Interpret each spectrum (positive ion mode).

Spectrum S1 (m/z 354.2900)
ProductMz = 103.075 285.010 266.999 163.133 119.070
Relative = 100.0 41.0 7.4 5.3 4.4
Reads as siloxane background ion. (p = 0.95). Retention 29.2 min.

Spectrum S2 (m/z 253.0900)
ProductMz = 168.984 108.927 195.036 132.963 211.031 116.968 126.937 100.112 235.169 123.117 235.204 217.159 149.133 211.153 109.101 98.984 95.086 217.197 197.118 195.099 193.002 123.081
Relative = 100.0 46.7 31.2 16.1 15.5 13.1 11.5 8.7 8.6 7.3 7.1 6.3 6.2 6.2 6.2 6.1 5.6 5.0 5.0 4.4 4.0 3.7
Fragments with one fitting formula: 149.133 C11H17+, 123.117 C9H15+, 109.101 C8H13+, 95.086 C7H11+. Retention 29.2 min.

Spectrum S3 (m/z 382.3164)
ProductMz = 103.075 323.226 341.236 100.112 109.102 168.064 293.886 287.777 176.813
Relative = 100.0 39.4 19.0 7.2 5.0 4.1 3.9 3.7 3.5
Fragments with one fitting formula: 103.075 C5H11O2+, 100.112 C6H14N+. Retention 30.7 min.

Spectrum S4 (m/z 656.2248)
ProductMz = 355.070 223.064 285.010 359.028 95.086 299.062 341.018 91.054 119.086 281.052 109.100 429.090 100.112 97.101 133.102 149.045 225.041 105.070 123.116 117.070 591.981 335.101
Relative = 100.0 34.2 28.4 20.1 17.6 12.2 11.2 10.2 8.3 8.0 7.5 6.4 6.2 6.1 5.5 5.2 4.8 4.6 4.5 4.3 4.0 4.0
Reads as siloxane background ion. (p = 0.95). Retention 28.3 min.

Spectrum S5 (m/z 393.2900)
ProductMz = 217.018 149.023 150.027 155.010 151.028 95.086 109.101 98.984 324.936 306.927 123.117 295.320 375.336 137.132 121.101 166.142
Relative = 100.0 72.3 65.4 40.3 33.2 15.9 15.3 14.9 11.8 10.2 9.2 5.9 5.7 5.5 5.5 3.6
Fragments with one fitting formula: 137.132 C10H17+, 123.117 C9H15+, 121.101 C9H13+, 109.101 C8H13+, 95.086 C7H11+. Retention 30.1 min.

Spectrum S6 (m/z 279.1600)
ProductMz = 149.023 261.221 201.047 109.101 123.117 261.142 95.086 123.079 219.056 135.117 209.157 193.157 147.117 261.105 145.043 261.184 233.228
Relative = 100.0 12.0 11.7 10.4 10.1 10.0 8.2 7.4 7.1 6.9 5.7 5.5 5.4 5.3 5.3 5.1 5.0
Likely formula C16H22O4 ([M+H]+, ion C16H23O4+). Likely class: Benzene and substituted derivatives. This scan alone may not settle the call. (p = 0.75). Retention 29.9 min.
Possible structures for C16H22O4 [M+H]+ (probability): Dibutyl phthalate, CCCCOC(=O)c1ccccc1C(=O)OCCCC, p=0.07; Diisobutyl phthalate, CC(C)COC(=O)c1ccccc1C(=O)OCC(C)C, p=0.03; none of these, p=0.90

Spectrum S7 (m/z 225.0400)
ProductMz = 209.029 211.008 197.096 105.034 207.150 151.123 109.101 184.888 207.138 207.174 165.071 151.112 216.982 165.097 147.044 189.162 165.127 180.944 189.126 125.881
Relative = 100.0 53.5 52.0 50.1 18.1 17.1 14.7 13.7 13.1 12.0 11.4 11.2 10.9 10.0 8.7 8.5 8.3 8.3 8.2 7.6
No annotation. Retention 29.1 min.

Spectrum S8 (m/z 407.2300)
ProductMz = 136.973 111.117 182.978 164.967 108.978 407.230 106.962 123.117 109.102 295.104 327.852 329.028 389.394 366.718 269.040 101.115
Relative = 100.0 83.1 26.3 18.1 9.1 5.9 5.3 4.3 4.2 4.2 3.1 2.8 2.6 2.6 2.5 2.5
Likely formula C20H38O4S2 ([M+H]+, ion C20H39O4S2+). This scan alone may not settle the call. (p = 0.82). Retention 27.9 min.
Possible structures for C20H38O4S2 [M+H]+ (probability): CCCCC(CC)COC(=O)CSSCC(=O)OCC(CC)CCCC, p=0.21; CC(C)CCCCCOC(=O)CSSCC(=O)OCCCCCC(C)C, p=0.10; octyl 2-[(2-octoxy-2-oxoethyl)disulfanyl]acetate, CCCCCCCCOC(=O)CSSCC(=O)OCCCCCCCC, p=0.05; none of these, p=0.64

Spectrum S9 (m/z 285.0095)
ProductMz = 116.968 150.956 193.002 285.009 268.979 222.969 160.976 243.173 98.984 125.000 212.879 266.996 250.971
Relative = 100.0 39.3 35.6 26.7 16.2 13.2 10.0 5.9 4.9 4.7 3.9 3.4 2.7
Reads as inorganic or metal-containing ion. (p = 0.80). Retention 28.6 min.

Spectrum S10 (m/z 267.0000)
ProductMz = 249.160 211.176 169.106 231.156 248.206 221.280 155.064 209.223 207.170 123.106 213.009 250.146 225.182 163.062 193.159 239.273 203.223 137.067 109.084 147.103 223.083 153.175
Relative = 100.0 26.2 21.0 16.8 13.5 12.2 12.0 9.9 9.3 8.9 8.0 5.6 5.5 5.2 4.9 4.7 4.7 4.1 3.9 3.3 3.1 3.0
Reads as inorganic or metal-containing ion. This scan alone may not settle the call. (p = 0.78). Retention 28.5 min.

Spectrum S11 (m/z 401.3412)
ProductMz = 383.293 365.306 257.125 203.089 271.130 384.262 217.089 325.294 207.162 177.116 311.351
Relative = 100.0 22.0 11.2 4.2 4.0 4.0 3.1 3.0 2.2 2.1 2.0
Composition C27H45O2+; not identified further. This scan alone may not settle the call. Some main peaks are unassigned, so the spectrum may be mixed. Retention 29.2 min.

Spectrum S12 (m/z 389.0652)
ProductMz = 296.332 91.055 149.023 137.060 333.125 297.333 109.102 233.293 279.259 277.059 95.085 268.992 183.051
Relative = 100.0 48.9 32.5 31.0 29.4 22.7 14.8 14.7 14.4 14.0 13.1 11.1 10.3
Fragments with one fitting formula: 95.085 C7H11+, 91.055 C7H7+. Retention 30.8 min.

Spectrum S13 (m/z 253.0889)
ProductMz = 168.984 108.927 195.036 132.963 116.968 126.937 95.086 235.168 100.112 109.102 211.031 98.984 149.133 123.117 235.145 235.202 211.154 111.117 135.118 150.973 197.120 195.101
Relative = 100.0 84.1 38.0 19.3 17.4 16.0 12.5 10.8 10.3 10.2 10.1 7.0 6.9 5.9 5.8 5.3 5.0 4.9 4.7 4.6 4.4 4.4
Fragments with one fitting formula: 149.133 C11H17+, 123.117 C9H15+, 109.102 C8H13+, 95.086 C7H11+. Retention 30.2 min.

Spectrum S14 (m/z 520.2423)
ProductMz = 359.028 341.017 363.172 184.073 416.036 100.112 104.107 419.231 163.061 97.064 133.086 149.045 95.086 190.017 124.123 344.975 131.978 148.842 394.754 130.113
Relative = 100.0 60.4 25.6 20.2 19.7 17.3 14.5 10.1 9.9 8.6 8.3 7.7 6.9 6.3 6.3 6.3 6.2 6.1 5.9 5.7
Reads as siloxane background ion. (p = 0.95). Retention 29.2 min.

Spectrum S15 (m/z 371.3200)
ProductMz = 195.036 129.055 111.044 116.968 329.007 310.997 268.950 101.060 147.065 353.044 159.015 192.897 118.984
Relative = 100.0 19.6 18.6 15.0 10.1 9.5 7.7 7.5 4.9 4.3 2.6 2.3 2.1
Fragments with one fitting formula: 129.055 C6H9O3+, 111.044 C6H7O2+, 101.060 C5H9O2+. Retention 30.9 min.

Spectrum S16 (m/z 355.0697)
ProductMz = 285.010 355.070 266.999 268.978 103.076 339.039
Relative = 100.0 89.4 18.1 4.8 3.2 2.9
Reads as siloxane background ion. (p = 0.95). Retention 28.6 min.

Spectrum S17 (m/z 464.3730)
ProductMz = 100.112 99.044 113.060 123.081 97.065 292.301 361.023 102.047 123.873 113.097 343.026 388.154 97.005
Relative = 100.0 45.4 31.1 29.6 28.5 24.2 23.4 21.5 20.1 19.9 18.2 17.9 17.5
Tentative composition C28H50NO4+. (p = 0.81). Retention 30.1 min.

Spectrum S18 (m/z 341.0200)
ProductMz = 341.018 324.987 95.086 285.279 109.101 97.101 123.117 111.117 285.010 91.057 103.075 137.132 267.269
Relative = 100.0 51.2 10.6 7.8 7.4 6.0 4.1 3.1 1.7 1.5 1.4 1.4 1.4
Fragments with one fitting formula: 123.117 C9H15+, 111.117 C8H15+, 109.101 C8H13+, 97.101 C7H13+, 95.086 C7H11+. Retention 28.5 min.

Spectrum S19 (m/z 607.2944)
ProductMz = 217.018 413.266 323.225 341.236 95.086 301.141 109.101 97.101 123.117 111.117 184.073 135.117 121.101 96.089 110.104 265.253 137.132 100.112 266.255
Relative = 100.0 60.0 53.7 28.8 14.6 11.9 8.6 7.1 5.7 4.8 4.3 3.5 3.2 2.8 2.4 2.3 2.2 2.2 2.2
Fragments with one fitting formula: 123.117 C9H15+, 109.101 C8H13+, 97.101 C7H13+, 95.086 C7H11+. Retention 30.3 min.

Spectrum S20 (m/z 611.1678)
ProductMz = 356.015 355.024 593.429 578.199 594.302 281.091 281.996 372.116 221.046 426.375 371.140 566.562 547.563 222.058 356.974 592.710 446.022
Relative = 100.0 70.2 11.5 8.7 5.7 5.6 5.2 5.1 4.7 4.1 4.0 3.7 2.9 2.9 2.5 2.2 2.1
Reads as siloxane background ion. This scan alone may not settle the call. (p = 0.93). Retention 28.8 min.

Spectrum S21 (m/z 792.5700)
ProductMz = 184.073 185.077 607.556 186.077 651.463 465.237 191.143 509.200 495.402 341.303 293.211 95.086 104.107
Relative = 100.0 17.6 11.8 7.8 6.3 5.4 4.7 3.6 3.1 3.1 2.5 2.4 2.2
Tentative composition C42H83NO10P+. Likely class: Glycerophospholipids. This scan alone may not settle the call. (p = 0.73). Retention 28.4 min.

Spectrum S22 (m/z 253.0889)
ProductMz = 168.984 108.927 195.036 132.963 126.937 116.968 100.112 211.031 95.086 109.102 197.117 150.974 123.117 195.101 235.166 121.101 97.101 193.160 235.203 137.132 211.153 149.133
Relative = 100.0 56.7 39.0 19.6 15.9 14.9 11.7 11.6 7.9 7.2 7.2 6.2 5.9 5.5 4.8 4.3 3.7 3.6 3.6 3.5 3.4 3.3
Fragments with one fitting formula: 123.117 C9H15+, 109.102 C8H13+, 95.086 C7H11+. Retention 28.1 min.

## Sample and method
Sample origin: Mus musculus
Instrument: LTQ Orbitrap Velos
Study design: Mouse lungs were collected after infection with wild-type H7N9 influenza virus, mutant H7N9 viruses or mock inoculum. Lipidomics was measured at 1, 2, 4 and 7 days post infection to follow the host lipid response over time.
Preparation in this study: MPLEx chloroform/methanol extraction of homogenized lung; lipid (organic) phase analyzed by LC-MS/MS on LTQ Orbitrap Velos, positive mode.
Sample: method: lipidomics LC-MS/MS positive mode, LTQ Orbitrap Velos; material: lung; time: 7 days
Dataset: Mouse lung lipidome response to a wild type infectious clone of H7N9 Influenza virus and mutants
Tags: omics, lipidomics, H7N9
